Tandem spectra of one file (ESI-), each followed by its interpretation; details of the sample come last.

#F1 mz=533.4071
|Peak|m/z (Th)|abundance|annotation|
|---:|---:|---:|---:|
|1|475.3877|82||
|2|474.3882|397||
|3|473.3849|999|C27H53O6- (C2H4O2 lost)|
Annotation: Best ion formula, uncertain: C29H57O8-. This ion alone may not settle the call. RT 10.6 min.

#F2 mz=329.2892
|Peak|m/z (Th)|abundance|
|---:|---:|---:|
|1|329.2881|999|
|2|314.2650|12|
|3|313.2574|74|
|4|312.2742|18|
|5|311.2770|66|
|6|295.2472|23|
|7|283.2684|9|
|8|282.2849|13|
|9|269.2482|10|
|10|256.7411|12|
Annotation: Best ion formula, uncertain: C19H38NO3-. The selected precursor is its M+1 isotope peak. RT 10.6 min.

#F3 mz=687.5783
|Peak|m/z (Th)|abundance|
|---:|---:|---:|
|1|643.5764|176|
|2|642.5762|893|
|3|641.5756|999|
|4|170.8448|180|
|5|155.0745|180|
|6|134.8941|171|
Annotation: Likely inorganic or metal-containing ion. RT 10.6 min.

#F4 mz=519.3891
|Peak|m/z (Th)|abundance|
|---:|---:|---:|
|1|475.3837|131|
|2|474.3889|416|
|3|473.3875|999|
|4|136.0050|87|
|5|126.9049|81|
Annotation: Best ion formula, uncertain: C28H55O8-. A better scan would help confirm this. RT 10.6 min.

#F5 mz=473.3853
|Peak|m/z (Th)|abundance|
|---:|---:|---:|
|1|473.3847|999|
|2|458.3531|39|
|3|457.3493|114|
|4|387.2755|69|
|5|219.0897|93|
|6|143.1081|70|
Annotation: Best ion formula, uncertain: C27H53O6-. A better scan would help confirm this. RT 10.6 min.

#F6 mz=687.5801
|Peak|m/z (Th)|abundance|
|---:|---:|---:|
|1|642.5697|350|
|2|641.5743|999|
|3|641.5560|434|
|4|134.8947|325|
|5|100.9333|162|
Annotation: Likely inorganic or metal-containing ion. RT 10.6 min.

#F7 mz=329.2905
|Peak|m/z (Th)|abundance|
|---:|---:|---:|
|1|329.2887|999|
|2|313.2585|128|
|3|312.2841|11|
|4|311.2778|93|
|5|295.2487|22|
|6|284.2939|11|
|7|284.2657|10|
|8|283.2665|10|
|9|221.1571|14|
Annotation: Best ion formula, uncertain: C19H38NO3-. The selected precursor is its M+1 isotope peak. RT 10.6 min.

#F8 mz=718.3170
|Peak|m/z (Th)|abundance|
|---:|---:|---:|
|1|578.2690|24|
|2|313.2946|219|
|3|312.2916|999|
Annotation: Tentative formulas, best first: C39H48N3O8S-, score 0.24. RT 10.7 min.

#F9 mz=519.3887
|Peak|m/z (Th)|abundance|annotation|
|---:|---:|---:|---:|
|1|475.3800|67||
|2|474.3882|536||
|3|473.3842|999|C27H53O6- (CH2O2 lost)|
|4|126.9056|67||
Annotation: Best ion formula, uncertain: C28H55O8-. A better scan would help confirm this. RT 10.7 min.

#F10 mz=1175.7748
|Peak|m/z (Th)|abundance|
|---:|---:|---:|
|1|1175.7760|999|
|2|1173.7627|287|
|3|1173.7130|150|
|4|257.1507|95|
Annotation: Ion formula C73H107O12-; adduct and structure open. A better scan would help confirm this. RT 10.7 min.

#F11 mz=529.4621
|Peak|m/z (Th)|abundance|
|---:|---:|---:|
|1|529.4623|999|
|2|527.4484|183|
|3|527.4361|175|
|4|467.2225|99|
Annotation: Ion formula C35H61O3-; adduct and structure open. A better scan would help confirm this. RT 10.7 min.

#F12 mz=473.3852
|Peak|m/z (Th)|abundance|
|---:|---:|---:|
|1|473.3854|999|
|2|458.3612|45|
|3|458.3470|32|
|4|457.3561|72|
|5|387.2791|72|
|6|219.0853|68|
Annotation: Ion formula C27H53O6-; adduct and structure open. A better scan would help confirm this. RT 10.7 min.

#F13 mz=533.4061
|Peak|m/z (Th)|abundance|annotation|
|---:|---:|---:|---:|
|1|475.3827|59||
|2|474.3872|362||
|3|473.3850|999|C27H53O6- (C2H4O2 lost)|
Annotation: Best ion formula, uncertain: C29H57O8-. This ion alone may not settle the call. RT 10.7 min.

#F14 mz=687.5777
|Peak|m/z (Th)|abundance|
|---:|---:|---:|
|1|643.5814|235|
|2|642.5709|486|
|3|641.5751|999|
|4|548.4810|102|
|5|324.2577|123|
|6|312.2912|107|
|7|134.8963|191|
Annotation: Likely inorganic or metal-containing ion. RT 10.7 min.

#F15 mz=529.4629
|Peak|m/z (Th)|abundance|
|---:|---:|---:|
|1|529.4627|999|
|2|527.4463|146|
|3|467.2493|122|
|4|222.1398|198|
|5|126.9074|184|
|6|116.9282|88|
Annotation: Best ion formula, uncertain: C35H61O3-. RT 10.7 min.

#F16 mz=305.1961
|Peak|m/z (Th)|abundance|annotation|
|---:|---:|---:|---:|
|1|305.2003|256|C15H29O6- precursor|
|2|290.1751|285||
|3|289.1651|782|C14H25O6- (CH4 lost)|
|4|220.0907|280||
|5|219.0877|999|C9H15O6- (C6H14 lost)|
|6|154.9442|198||
Annotation: Best ion formula, uncertain: C15H29O6-. A better scan would help confirm this. RT 10.7 min.

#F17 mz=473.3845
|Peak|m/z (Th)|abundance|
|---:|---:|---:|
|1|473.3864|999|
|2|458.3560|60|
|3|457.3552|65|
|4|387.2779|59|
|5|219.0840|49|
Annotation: Ion formula C27H53O6-; adduct and structure open. A better scan would help confirm this. RT 10.7 min.

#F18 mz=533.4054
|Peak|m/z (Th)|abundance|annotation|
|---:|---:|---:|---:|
|1|475.3862|69||
|2|474.3875|402||
|3|473.3857|999|C27H53O6- (C2H4O2 lost)|
Annotation: Best ion formula, uncertain: C29H57O8-. This ion alone may not settle the call. RT 10.7 min.

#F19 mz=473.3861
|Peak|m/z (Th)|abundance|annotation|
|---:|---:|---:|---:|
|1|473.3862|999|C27H53O6- precursor|
|2|458.3554|34||
|3|457.3486|41||
|4|388.2792|48||
|5|387.2743|108|C21H39O6- (C6H14 lost)|
|6|219.0881|217|C9H15O6-|
Annotation: Ion formula C27H53O6-; adduct and structure open. A better scan would help confirm this. RT 10.7 min.

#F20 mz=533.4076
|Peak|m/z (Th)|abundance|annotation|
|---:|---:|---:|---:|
|1|475.3900|77||
|2|474.3877|353||
|3|473.3849|999|C27H53O6- (C2H4O2 lost)|
Annotation: Best ion formula, uncertain: C29H57O8-. This ion alone may not settle the call. RT 10.7 min.

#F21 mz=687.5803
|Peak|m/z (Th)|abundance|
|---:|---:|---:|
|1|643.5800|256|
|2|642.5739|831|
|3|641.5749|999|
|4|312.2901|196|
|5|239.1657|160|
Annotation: Likely inorganic or metal-containing ion. RT 10.7 min.

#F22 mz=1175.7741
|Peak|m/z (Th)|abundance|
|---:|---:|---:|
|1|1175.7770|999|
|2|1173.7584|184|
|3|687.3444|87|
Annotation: Ion formula C73H107O12-; adduct and structure open. A better scan would help confirm this. RT 10.8 min.

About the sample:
Mass spectrometer: Bruker timsTOF
Run details: run type: blank
Dataset: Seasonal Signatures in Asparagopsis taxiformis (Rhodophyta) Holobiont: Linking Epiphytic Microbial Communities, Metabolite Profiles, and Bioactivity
